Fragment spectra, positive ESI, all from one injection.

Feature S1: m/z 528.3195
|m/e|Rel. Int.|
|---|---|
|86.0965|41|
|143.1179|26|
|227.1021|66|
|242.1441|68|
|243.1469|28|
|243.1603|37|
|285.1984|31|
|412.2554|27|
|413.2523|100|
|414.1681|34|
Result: C24H43N6O7+; most likely C24H42N6O7 as [M+H]+. No structure assigned. What was isolated is the M+1 isotope of that ion. Estimated probability 0.79. RT 9.8 min.

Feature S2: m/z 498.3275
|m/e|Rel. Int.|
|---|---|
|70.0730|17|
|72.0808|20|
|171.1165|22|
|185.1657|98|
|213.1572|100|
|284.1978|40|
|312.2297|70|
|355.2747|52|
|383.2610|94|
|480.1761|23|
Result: C24H44N5O6+; most likely C24H43N5O6 as [M+H]+. No structure assigned. Estimated probability 0.95. RT 9.8 min.

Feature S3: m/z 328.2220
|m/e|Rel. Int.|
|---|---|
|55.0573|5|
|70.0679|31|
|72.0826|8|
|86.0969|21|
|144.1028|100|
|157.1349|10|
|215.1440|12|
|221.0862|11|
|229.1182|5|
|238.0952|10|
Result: Fragment formulas: 215.1440 C15H19O+, 157.1349 C8H17N2O+, 144.1028 C7H14NO2+, 86.0969 C5H12N+. Tentative composition C16H30N3O4+. Estimated probability 0.89. RT 9.8 min.
Possible structures for C16H29N3O4 [M+H]+ (probability): CCOC(=O)C1CCCN1C(=O)C(CC(C)C)NC(=O)C(C)N (in silico): 11%; Ile-Val-Pro, CCC(C)C(N)C(=O)NC(C(=O)N1CCCC1C(=O)O)C(C)C: 6%; Leu-Val-Pro, CC(C)CC(N)C(=O)NC(C(=O)N1CCCC1C(=O)O)C(C)C: 5%; Val-Ile-Pro, CCC(C)C(NC(=O)C(N)C(C)C)C(=O)N1CCCC1C(=O)O: 4%; something else: 74%

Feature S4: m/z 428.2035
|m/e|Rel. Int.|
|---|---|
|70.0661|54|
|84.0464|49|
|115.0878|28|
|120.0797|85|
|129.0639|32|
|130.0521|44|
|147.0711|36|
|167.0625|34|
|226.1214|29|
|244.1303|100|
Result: By mass alone: 115.0878 C5H11N2O+, 70.0661 C4H8N+. RT 9.8 min.

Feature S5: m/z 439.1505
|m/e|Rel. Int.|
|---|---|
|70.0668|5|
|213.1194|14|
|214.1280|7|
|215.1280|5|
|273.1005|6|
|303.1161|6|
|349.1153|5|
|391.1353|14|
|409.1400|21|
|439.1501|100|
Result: Mass differences fit CH2O to 409.1400. RT 9.8 min.

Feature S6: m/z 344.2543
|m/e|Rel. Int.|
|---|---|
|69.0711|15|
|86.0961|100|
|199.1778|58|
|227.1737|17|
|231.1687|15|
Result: Tentative composition C17H34N3O4+. This spectrum alone may not be enough to confirm it. Estimated probability 0.80. RT 9.8 min.

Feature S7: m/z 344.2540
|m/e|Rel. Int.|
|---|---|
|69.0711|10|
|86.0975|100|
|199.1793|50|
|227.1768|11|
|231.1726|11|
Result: [M+H]+ of C17H33N3O4; a weak lead is Leu-Ile-Val, CCC(C)C(NC(=O)C(N)CC(C)C)C(=O)NC(C(=O)O)C(C)C or something close to it. Estimated probability 0.52. RT 9.8 min.
Possible structures for C17H33N3O4 [M+H]+ (probability): Ile-Ile-Val, CCC(C)C(N)C(=O)NC(C(=O)NC(C(=O)O)C(C)C)C(C)CC: 18%; Leu-Ile-Val, CCC(C)C(NC(=O)C(N)CC(C)C)C(=O)NC(C(=O)O)C(C)C: 7%; Ile-Leu-Val, CCC(C)C(N)C(=O)NC(CC(C)C)C(=O)NC(C(=O)O)C(C)C: 7%; Leu-Leu-Val, CC(C)CC(N)C(=O)NC(CC(C)C)C(=O)NC(C(=O)O)C(C)C: 5%; something else: 63%

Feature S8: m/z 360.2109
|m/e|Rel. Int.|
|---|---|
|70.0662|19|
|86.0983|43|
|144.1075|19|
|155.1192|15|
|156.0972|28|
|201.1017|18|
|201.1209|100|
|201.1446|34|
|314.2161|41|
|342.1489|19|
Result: Tentative composition C16H30N3O6+. This spectrum alone may not be enough to confirm it. RT 9.8 min.

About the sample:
Source given for the study: vinegar
Instrument: Agilent 5977B,  TripleTOF5600
Material: commercial vinegar
Dataset: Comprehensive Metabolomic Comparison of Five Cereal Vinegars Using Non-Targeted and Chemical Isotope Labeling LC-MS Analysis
